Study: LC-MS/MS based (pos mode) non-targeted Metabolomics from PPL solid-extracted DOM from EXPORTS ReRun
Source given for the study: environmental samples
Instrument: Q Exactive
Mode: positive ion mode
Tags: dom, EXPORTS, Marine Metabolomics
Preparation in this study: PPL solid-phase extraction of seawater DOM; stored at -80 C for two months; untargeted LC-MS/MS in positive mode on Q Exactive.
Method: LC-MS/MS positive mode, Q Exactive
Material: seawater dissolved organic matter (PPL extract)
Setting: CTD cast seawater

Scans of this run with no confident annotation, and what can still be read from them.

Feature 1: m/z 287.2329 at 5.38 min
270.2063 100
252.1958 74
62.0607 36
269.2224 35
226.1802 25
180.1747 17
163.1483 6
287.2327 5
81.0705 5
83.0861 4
C15H31N2O3+; most likely C15H30N2O3 as [M+H]+. No structure assigned.
Peaks:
62.0607 C2H8NO+
81.0705 C6H9+
83.0861 C6H11+
163.1483 C12H19+
180.1747 C12H22N+
226.1802 C13H24NO2+ (loss of C2H7NO)
252.1958 C15H26NO2+ (loss of H2O + NH3)
269.2224 C15H29N2O2+ (loss of H2O)
270.2063 C15H28NO3+ (loss of NH3)
287.2327 precursor
Structure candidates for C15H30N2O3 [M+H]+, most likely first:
NC(=O)CCCCCCCCCCCC(=O)NCCO (in silico) (0.13)
not listed (0.87)

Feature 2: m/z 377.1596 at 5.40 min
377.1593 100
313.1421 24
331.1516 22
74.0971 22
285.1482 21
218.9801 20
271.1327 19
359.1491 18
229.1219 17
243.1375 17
C20H25O7+; most likely C20H24O7 as [M+H]+. No structure assigned.
Peaks:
271.1327 C17H19O3+
359.1491 C20H23O6+ (loss of H2O)
377.1593 precursor

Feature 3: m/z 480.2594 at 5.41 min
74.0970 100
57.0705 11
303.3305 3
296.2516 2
Best ion formula, uncertain: C25H38NO8+. This scan alone may not settle the call.
Peaks:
57.0705 C4H9+
74.0970 C4H12N+

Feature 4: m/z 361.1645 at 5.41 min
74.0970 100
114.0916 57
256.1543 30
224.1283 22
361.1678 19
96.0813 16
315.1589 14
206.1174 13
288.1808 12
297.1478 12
C20H25O6+; most likely C20H24O6 as [M+H]+. No structure assigned. Some main peaks are unassigned, so the spectrum may be mixed.

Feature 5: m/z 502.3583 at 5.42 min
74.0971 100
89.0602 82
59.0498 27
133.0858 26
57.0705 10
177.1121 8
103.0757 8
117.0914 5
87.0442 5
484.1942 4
Best ion formula, uncertain: C23H52NO10+.
Peaks:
57.0705 C4H9+
59.0498 C3H7O+
87.0442 C4H7O2+
89.0602 C4H9O2+
103.0757 C5H11O2+
117.0914 C6H13O2+
133.0858 C6H13O3+
177.1121 C8H17O4+

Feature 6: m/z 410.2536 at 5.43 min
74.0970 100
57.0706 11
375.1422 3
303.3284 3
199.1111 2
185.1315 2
Low-mass fragments fit 74.0970 C4H12N+. Candidate ion formulas, none certain: C22H36NO6+ (33% of fragment height). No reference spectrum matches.

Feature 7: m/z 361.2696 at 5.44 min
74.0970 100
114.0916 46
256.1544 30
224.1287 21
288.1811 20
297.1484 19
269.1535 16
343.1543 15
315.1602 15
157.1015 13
Low-mass fragments fit 157.1015 C12H13+, 114.0916 C6H12NO+, 74.0970 C4H12N+. Candidate ion formulas, none certain: C18H37N2O5+ (41% of fragment height). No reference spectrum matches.

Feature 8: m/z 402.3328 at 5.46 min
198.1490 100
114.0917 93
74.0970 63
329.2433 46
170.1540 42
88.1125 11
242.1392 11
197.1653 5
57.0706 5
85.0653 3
Low-mass fragments fit 170.1540 C10H20NO+, 114.0917 C6H12NO+, 88.1125 C5H14N+, 74.0970 C4H12N+. Candidate ion formulas, none certain: C21H44N3O4+ (68% of fragment height). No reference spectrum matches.

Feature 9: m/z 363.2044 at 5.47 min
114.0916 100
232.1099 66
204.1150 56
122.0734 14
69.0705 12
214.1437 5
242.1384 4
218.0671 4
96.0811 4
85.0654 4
Low-mass fragments fit 114.0916 C6H12NO+, 69.0705 C5H9+. No formula scored well. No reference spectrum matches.

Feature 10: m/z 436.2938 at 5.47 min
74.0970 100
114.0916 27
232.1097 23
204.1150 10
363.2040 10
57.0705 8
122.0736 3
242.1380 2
Low-mass fragments fit 114.0916 C6H12NO+, 74.0970 C4H12N+, 57.0705 C4H9+. No formula scored well. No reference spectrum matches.

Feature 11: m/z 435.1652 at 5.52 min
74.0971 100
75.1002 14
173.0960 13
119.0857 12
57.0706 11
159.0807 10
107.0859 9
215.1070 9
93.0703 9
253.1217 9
Low-mass fragments fit 159.0807 C11H11O+, 119.0857 C9H11+, 107.0859 C8H11+, 93.0703 C7H9+, 74.0971 C4H12N+. No formula scored well. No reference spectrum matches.

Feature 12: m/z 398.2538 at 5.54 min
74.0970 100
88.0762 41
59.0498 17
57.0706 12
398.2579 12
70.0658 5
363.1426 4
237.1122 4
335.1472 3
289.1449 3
Candidate ion formulas, none certain: C21H36NO6+ (56% of fragment height). If C21H36NO6+: peaks explained: 59.0498 C3H7O+, 57.0706 C4H9+. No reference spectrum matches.

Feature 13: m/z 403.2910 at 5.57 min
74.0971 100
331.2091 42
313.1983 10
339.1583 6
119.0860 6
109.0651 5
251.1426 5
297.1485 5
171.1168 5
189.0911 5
Low-mass fragments fit 119.0860 C9H11+, 109.0651 C7H9O+, 74.0971 C4H12N+. No formula scored well. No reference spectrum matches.

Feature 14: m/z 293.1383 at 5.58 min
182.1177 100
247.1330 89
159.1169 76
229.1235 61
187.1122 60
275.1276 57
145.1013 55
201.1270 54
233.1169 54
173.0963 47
C16H21O5+; most likely C16H20O5 as [M+H]+. No structure assigned.
Peaks:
145.1013 C11H13+
159.1169 C12H15+
173.0963 C12H13O+
187.1122 C13H15O+
201.1270 C14H17O+ (loss of C2H4O4)
229.1235 C15H17O2+ (loss of CH2O2 + H2O)
247.1330 C15H19O3+ (loss of CH2O2)

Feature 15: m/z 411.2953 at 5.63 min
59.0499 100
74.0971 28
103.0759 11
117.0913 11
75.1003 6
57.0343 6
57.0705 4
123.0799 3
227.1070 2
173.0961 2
C20H43O8+; most likely C20H42O8 as [M+H]+. No structure assigned.
Peaks:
57.0343 C3H5O+
59.0499 C3H7O+
103.0759 C5H11O2+
117.0913 C6H13O2+
